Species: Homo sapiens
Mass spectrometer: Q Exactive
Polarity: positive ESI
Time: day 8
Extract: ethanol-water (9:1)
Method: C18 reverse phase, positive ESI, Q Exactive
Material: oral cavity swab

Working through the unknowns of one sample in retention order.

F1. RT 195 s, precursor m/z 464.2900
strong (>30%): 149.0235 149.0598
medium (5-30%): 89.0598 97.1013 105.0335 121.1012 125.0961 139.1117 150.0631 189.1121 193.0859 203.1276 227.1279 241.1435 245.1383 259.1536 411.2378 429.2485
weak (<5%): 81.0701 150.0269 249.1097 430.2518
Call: By mass alone: 121.1012 C9H13+, 97.1013 C7H13+, 89.0598 C4H9O2+. Formula: undetermined. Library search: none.

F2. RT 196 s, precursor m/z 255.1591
strong (>30%): 195.1380 [C12H19O2+ (loss of C2H4O2)]
medium (5-30%): 57.0704 [C4H9+] 95.0856 [C7H11+] 109.1013 [C8H13+] 125.0962 [C8H13O+] 137.0962 [C9H13O+] 139.0753 [C8H11O2+] 149.1326 [C11H17+] 151.1482 [C11H19+] 167.1432 [C11H19O+ (loss of C3H4O3)] 196.1414 255.1588 [precursor]
weak (<5%): 83.0857 107.0855 111.0804 135.0804 [C9H11O+] 153.0912 191.1427 [C13H19O+ (loss of CH2O2 + H2O)] 193.1586 [C13H21O+ (loss of CH2O3)]
Call: Likely formula C14H22O4 ([M+H]+, ion C14H23O4+).

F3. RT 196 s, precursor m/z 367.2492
strong (>30%): 99.0441 [C5H7O2+] 107.0856 [C8H11+] 149.0962 [C10H13O+] 180.9897 275.2003 [C18H27O2+ (loss of C3H8O3)]
medium (5-30%): 55.0548 [C4H7+] 57.0704 [C4H9+] 67.0546 [C5H7+] 79.0544 [C6H7+] 81.0701 [C6H9+] 85.0650 [C5H9O+] 91.0543 [C7H7+] 93.0699 [C7H9+] 95.0492 [C6H7O+] 95.0857 [C7H11+] 97.1013 [C7H13+] 105.0700 [C8H9+] 107.0492 [C7H7O+] 109.1013 [C8H13+] 119.0856 [C9H11+] 121.1012 [C9H13+] 125.0961 [C8H13O+] 131.0855 [C10H11+] 133.1012 [C10H13+] 137.0961 [C9H13O+] 145.1012 [C11H13+] 147.1169 [C11H15+] 159.1168 [C12H15+] 163.1118 [C11H15O+] 173.1327 [C13H17+] 175.1116 [C12H15O+] 177.1274 [C12H17O+] 191.1432 [C13H19O+] 257.1900 [C18H25O+] 276.2037 349.2378 [C21H33O4+ (loss of H2O)]
Call: Tentatively the lipid MG 18:4;O (C21H34O5, [M+H]+).

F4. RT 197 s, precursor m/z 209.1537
strong (>30%): 84.9598 95.0492 [C6H7O+] 143.9968 151.1118 [C10H15O+ (loss of C3H6O)]
medium (5-30%): 71.0495 [C4H7O+] 71.0858 [C5H11+] 93.0700 [C7H9+] 95.0855 [C7H11+] 96.0525 99.0441 [C5H7O2+] 99.0804 [C6H11O+] 102.9703 107.0856 [C8H11+] 120.9807 123.0804 [C8H11O+ (loss of C5H10O)] 125.9863 133.1012 [C10H13+ (loss of C3H8O2)] 150.0662 152.1152 168.0768 209.1537 [precursor]
weak (<5%): 56.9653 81.0700 [C6H9+] 85.0649 109.0648 [C7H9O+] 121.1010 191.1432 [C13H19O+ (loss of H2O)]
Call: Likely formula C13H20O2 ([M+H]+, ion C13H21O2+).

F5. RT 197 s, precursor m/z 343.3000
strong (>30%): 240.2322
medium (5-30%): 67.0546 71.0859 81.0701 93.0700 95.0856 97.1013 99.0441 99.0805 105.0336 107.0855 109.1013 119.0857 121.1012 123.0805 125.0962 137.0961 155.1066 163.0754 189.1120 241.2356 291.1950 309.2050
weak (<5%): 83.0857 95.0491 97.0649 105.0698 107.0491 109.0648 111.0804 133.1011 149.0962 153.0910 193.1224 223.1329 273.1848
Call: By mass alone: 121.1012 C9H13+, 119.0857 C9H11+, 109.1013 C8H13+, 107.0855 C8H11+, 97.1013 C7H13+, 95.0856 C7H11+, 93.0700 C7H9+, 81.0701 C6H9+, 71.0859 C5H11+, 67.0546 C5H7+. Formula: undetermined. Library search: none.

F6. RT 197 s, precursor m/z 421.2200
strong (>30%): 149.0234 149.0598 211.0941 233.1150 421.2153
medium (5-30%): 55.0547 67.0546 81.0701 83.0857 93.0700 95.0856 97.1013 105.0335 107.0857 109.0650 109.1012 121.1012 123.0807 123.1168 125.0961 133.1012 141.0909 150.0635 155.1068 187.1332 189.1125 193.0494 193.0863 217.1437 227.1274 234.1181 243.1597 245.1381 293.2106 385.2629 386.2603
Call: By mass alone: 133.1012 C10H13+, 123.1168 C9H15+, 121.1012 C9H13+, 109.1012 C8H13+, 107.0857 C8H11+, 97.1013 C7H13+, 95.0856 C7H11+, 93.0700 C7H9+, 83.0857 C6H11+, 81.0701 C6H9+, 67.0546 C5H7+, 55.0547 C4H7+. Formula candidates: C21H34NaO7+, score 0.12. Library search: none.

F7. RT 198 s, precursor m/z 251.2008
strong (>30%): 67.0546 [C5H7+] 81.0701 [C6H9+] 85.0650 [C5H9O+] 93.0700 [C7H9+] 95.0856 [C7H11+] 107.0857 [C8H11+] 109.1014 [C8H13+] 121.1013 [C9H13+] 206.1540 233.1542 251.2006 [precursor]
medium (5-30%): 57.0704 [C4H9+] 69.0703 [C5H9+] 71.0495 [C4H7O+] 71.0858 [C5H11+] 79.0545 [C6H7+] 91.0542 [C7H7+] 97.0648 [C6H9O+] 99.0443 [C5H7O2+] 99.0806 [C6H11O+] 105.0699 [C8H9+] 109.0647 [C7H9O+] 119.0855 [C9H11+] 121.0651 [C8H9O+] 123.0804 [C8H11O+] 123.1168 [C9H15+] 125.0960 [C8H13O+] 133.1014 [C10H13+] 135.0805 [C9H11O+] 135.1168 [C10H15+] 145.1013 147.1168 [C11H15+] 149.0962 [C10H13O+] 151.1120 [C10H15O+] 175.1121 233.1903 [C16H25O+ (loss of H2O)]
Call: Likely formula C16H26O2 ([M+H]+, ion C16H27O2+).

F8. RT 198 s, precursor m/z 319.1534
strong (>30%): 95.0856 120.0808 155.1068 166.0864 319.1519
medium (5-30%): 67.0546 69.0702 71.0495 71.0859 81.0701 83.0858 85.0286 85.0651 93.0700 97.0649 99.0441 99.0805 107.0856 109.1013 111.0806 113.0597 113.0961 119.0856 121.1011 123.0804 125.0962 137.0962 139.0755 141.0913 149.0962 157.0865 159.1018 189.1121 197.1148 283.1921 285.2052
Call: By mass alone: 157.0865 C8H13O3+, 121.1011 C9H13+, 120.0808 C8H10N+, 119.0856 C9H11+, 109.1013 C8H13+, 107.0856 C8H11+, 95.0856 C7H11+, 93.0700 C7H9+, 85.0286 C4H5O2+, 83.0858 C6H11+, 81.0701 C6H9+, 71.0859 C5H11+, 69.0702 C5H9+, 67.0546 C5H7+. Formula: undetermined. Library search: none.
